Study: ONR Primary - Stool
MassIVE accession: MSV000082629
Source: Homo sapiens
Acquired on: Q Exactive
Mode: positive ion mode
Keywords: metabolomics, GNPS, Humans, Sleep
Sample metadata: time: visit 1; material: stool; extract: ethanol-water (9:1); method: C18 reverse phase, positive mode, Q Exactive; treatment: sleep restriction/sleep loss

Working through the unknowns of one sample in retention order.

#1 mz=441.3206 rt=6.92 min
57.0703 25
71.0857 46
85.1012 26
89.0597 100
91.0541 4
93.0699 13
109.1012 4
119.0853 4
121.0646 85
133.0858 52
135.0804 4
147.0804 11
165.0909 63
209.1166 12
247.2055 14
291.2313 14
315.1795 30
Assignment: Fragment formulas: 165.0909 C10H13O2+, 121.0646 C8H9O+, 71.0857 C5H11+. [M+H]+ of C25H44O6; a weak lead is CCCCCCCCCc1ccc(OCCOCCOCCOCCOCCO)cc1 or something close to it.
Candidates for C25H44O6 [M+H]+, with the chance of each: CCCCCCCCCc1ccc(OCCOCCOCCOCCOCCO)cc1 (0.28); CCCCCCC(C)(C)c1ccc(OCCOCCOCCOCCOCCO)cc1 (0.14); something else (0.58)

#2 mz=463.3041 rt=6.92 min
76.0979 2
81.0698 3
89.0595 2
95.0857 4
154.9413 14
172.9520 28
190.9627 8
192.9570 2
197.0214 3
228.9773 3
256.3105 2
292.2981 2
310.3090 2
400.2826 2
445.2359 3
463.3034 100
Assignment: Tentative composition C27H43O6+. A better scan would help confirm this.

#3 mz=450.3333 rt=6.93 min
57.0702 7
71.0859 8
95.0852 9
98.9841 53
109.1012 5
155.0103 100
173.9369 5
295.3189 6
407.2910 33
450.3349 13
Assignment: Fragment formulas: 155.0103 C3H8O5P+, 98.9841 H4O4P+. Tentative composition C23H49NO5P+.

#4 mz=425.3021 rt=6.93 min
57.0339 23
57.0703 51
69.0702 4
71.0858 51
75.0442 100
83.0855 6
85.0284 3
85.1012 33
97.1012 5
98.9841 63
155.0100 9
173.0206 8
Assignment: Tentatively the lipid LPA O-18:0 (C21H45O6P, [M+H]+).

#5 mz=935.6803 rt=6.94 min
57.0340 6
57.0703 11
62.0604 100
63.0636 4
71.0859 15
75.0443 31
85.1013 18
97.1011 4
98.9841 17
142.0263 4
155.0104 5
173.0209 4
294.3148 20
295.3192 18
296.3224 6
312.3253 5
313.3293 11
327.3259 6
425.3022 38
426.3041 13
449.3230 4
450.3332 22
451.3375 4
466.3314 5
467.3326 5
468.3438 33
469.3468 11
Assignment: Tentatively the lipid LPE O-18:0 (C23H50NO6P, [2M+H]+). This ion alone may not settle the call.

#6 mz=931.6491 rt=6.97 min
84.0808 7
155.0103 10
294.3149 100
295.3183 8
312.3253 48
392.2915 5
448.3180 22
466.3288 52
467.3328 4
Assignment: Main product ions: 466.3288 C23H49NO6P+, 448.3180 C23H47NO5P+, 312.3253 C20H42NO+, 294.3149 C20H40N+. Tentative composition C46H97N2O12P2+.

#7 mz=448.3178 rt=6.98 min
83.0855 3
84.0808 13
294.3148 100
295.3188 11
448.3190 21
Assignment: Tentatively the lipid LPE O-18:1 (C23H48NO6P, [M+H-H2O]+). This ion alone may not settle the call.

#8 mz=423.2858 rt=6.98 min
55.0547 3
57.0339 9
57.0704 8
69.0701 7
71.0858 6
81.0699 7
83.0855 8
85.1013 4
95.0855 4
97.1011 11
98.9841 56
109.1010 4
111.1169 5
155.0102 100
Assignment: Fragments: 155.0102 C3H8O5P+, 98.9841 H4O4P+, 97.1011 C7H13+. Likely the lipid LPA O-18:1 (C21H43O6P, [M+H]+).

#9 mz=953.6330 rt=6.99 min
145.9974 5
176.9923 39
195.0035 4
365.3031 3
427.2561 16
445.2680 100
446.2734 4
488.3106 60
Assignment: Likely the lipid LPE O-18:1 (C23H48NO6P, [2M+Na]+). This ion alone may not settle the call.

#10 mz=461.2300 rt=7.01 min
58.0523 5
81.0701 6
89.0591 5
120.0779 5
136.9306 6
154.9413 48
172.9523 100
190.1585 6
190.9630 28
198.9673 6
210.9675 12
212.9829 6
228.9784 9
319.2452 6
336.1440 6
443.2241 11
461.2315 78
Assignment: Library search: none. No confident formula. By mass alone: 89.0591 C4H9O2+, 81.0701 C6H9+.

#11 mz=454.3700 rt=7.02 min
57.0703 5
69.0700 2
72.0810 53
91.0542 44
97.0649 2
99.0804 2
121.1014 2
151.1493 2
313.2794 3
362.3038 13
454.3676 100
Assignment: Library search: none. Tentative formulas, best first: C27H52NO2S+, score 0.24. By mass alone: 91.0542 C7H7+, 72.0810 C4H10N+, 57.0703 C4H9+. Commonly read as 91.0542 (benzyl or tropylium), though other structures fit.

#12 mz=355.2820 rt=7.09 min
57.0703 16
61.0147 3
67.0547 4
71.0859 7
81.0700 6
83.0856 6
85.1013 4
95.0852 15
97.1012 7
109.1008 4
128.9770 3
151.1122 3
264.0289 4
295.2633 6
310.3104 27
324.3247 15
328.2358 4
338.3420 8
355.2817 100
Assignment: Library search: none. No confident formula. By mass alone: 109.1008 C8H13+, 97.1012 C7H13+, 95.0852 C7H11+, 83.0856 C6H11+, 81.0700 C6H9+, 71.0859 C5H11+, 67.0547 C5H7+, 57.0703 C4H9+.

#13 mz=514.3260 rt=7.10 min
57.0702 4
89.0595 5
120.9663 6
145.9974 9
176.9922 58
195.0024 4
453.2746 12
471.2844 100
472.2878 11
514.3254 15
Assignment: Fragment formulas: 471.2844 C23H45NaO6P+, 176.9922 C3H7NaO5P+. Tentatively the lipid LPE O-20:2 (C25H50NO6P, [M+Na]+).

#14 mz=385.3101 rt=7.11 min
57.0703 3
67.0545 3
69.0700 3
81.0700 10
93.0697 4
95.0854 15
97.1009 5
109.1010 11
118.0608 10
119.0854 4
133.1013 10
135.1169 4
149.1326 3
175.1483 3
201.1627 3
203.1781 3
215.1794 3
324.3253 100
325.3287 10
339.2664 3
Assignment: Tentative composition C26H41O2+. A better scan would help confirm this. Much of the strong signal is not assigned to this ion.

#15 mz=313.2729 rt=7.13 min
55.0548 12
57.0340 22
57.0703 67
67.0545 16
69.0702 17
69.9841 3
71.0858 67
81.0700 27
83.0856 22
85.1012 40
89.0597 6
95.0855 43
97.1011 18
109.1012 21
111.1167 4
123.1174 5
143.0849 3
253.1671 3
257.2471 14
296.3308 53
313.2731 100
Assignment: Peaks explained: 95.0855 C7H11+, 85.1012 C6H13+, 71.0858 C5H11+, 57.0703 C4H9+. Likely the lipid MG 16:0 (C19H38O4, [M+H-H2O]+).

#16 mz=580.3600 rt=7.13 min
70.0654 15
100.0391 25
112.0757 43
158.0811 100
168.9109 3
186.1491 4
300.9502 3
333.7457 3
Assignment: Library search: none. Tentative formulas, best first: C28H55NO9P+, score 0.78; C33H51NNaO6+, score 0.12. The first would be C28H54NO9P as [M+H]+. If C28H55NO9P+: peaks explained: 158.0811 C7H12NO3+, 112.0757 C6H10NO+, 100.0391 C4H6NO2+, 70.0654 C4H8N+.
